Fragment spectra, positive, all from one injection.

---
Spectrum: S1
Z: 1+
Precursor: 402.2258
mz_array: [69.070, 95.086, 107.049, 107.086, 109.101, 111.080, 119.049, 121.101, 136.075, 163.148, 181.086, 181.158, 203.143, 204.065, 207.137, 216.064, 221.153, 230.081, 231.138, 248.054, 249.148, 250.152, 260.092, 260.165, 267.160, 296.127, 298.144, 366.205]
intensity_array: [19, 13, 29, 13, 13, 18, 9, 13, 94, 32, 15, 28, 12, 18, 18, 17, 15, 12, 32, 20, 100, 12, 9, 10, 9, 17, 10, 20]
Main product ions: 249.148 C15H21O3+, 163.148 C12H19+, 136.075 C8H10NO+. Ion C23H32NO5+, likely [M+H]+ of C23H31NO5; structure open. (p = 0.89). Elutes at 9.5 min.
Candidates for C23H31NO5 [M+H]+, with the chance of each: 43% CCC=C(C)CC(C)CC(C)C(O)=C1C(=O)NC(C(O)c2ccc(O)cc2)C1=O; 57% not listed

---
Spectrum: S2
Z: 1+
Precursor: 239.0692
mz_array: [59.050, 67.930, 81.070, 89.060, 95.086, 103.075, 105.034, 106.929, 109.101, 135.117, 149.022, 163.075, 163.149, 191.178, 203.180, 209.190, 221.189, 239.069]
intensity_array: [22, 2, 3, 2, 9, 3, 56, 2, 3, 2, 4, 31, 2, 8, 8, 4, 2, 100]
Fragment formulas: 149.022 C8H5O3+, 105.034 C7H5O+. The ion is C15H11O3+. Elutes at 9.5 min.

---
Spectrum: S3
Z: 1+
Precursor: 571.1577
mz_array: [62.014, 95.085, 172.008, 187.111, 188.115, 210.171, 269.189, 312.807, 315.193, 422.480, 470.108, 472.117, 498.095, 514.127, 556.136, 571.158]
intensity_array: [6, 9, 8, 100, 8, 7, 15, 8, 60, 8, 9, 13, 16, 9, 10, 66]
Tentative composition C32H27O10+. This ion alone may not settle the call. (p = 0.61). Elutes at 9.5 min.

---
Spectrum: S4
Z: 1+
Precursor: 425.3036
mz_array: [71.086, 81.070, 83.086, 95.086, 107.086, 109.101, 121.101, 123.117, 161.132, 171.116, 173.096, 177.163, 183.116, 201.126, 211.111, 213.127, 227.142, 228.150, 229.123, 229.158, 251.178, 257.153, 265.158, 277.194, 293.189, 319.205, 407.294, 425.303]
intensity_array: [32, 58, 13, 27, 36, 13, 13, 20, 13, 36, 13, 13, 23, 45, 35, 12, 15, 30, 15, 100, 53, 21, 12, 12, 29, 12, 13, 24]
The ion is C28H41O3+. Class: Prenol lipids. This scan alone may not settle the call. (p = 0.91). Elutes at 9.6 min.

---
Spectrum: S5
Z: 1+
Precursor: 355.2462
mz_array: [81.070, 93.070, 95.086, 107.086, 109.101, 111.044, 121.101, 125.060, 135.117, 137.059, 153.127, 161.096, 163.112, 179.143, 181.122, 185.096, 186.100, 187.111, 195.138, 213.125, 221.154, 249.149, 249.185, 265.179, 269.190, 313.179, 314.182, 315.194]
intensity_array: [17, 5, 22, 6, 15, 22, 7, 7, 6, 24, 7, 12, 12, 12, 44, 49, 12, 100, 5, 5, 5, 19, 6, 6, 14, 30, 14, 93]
Assigned ions: 187.111 C13H15O+, 185.096 C13H13O+. Tentative composition C20H35O5+. (p = 0.78). Elutes at 9.6 min.

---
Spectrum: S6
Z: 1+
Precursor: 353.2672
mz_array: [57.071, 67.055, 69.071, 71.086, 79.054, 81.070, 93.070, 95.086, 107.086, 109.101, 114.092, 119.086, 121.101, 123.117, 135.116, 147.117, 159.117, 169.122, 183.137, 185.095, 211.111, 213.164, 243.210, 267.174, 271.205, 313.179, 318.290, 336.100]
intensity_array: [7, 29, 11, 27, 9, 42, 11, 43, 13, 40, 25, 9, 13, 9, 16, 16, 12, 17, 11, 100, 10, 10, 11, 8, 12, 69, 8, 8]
Fragments: 185.095 C13H13O+, 95.086 C7H11+. Ion C21H37O4+, likely [M+H]+ of C21H36O4; structure open. (p = 0.84). Elutes at 9.6 min.
Candidates for C21H36O4 [M+H]+, with the chance of each: 7% COC(=O)CCC1CCC(CC2CCC(CCC(=O)OC)CC2)CC1; 93% not listed

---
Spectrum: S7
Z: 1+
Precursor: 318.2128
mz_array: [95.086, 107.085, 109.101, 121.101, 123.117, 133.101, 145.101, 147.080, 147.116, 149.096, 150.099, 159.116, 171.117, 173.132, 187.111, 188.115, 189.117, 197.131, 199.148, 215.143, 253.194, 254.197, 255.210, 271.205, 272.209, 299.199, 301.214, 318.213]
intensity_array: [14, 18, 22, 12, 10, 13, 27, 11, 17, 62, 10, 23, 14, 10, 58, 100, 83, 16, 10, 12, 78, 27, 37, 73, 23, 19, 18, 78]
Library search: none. No formula scored well. Fragments with one fitting formula: 147.116 C11H15+, 133.101 C10H13+, 109.101 C8H13+, 107.085 C8H11+, 95.086 C7H11+. Elutes at 9.8 min.

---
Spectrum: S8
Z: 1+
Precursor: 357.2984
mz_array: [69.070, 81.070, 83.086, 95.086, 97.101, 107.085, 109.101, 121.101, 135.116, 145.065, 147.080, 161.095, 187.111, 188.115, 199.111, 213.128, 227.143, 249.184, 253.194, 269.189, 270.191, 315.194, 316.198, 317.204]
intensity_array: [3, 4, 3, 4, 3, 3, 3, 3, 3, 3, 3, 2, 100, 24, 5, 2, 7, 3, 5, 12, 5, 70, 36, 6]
Tentative composition C21H41O4+. Much of the strong signal is not assigned to this ion. Elutes at 9.8 min.

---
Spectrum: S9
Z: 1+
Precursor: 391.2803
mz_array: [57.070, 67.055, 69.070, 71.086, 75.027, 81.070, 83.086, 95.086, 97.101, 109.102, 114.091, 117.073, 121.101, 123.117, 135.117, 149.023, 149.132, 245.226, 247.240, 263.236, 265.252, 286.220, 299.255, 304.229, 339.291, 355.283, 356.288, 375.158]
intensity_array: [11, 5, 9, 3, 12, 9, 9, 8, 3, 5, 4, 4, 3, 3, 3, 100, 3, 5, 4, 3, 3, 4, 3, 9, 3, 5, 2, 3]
Fragments: 109.102 C8H13+, 95.086 C7H11+, 83.086 C6H11+, 81.070 C6H9+, 69.070 C5H9+, 57.070 C4H9+. Tentative composition C22H40NaO4+. Elutes at 9.9 min.

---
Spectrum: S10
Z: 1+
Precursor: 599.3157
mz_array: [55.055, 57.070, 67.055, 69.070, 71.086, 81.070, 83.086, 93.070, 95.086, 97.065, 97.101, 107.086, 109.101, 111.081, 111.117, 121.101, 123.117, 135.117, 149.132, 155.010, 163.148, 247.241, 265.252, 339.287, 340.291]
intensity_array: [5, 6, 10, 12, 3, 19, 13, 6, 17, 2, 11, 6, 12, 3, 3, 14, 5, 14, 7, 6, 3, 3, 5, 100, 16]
Fragment formulas: 135.117 C10H15+, 121.101 C9H13+, 95.086 C7H11+, 81.070 C6H9+. The ion is C27H52O12P+. Elutes at 9.9 min.

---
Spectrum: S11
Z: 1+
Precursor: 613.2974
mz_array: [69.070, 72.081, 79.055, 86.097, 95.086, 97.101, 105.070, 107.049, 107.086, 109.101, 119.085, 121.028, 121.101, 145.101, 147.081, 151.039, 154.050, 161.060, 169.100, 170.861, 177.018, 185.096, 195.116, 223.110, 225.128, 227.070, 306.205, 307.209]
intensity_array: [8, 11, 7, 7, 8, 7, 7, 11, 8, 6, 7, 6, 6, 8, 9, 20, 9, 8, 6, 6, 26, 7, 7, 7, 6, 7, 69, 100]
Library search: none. No formula scored well. Fragments with one fitting formula: 154.050 C7H8NO3+, 107.086 C8H11+, 107.049 C7H7O+, 72.081 C4H10N+, 69.070 C5H9+. Elutes at 10.0 min.

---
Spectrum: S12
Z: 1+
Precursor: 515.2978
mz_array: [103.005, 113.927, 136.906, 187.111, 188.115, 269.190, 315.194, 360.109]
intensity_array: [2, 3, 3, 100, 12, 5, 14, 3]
Fragment formulas: 315.194 C20H27O3+, 269.190 C19H25O+, 187.111 C13H15O+. [M+H]+ of C30H42O7; best candidate, uncertain: Cucurbitacin I, CC(C)(O)C=CC(=O)C(C)(O)C1C(O)CC2(C)C3CC=C4C(C=C(O)C(=O)C4(C)C)C3(C)C(=O)CC12C. Class: Steroids and steroid derivatives. (p = 0.65). Elutes at 10.0 min.
Candidates for C30H42O7 [M+H]+, with the chance of each: 65% Cucurbitacin I, CC(C)(O)C=CC(=O)C(C)(O)C1C(O)CC2(C)C3CC=C4C(C=C(O)C(=O)C4(C)C)C3(C)C(=O)CC12C; 35% not listed

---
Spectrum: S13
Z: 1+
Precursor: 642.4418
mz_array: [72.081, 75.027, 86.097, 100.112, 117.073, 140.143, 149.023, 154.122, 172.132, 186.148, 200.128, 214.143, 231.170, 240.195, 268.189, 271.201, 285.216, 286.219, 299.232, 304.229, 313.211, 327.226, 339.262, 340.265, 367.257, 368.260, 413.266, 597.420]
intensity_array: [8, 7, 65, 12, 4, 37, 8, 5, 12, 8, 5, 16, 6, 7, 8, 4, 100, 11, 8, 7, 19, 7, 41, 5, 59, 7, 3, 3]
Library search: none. No formula scored well. Fragments with one fitting formula: 140.143 C9H18N+, 100.112 C6H14N+, 86.097 C5H12N+, 72.081 C4H10N+. Elutes at 10.1 min.

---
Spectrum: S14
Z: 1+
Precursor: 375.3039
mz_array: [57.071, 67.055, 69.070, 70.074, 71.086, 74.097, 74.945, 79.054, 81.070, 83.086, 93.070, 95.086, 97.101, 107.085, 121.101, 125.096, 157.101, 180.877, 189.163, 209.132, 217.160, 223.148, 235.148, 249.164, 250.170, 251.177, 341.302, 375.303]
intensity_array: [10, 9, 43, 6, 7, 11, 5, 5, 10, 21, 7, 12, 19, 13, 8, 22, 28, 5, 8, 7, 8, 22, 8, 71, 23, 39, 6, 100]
Fragments: 249.164 C19H21+, 223.148 C17H19+, 157.101 C12H13+, 97.101 C7H13+, 83.086 C6H11+, 69.070 C5H9+. Tentative composition C28H39+. (p = 0.71). Elutes at 10.2 min.

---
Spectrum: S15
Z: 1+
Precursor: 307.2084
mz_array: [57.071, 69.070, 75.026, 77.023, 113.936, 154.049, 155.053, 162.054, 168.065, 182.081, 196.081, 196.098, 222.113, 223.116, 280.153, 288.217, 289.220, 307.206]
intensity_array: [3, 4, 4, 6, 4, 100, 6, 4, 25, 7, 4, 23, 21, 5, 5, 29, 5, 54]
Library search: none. No formula scored well. Fragments with one fitting formula: 77.023 C2H5O3+. Elutes at 10.3 min.

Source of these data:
The study covers: Bacteria, Fungi
Acquired on: Q Exactive Plus
Preparation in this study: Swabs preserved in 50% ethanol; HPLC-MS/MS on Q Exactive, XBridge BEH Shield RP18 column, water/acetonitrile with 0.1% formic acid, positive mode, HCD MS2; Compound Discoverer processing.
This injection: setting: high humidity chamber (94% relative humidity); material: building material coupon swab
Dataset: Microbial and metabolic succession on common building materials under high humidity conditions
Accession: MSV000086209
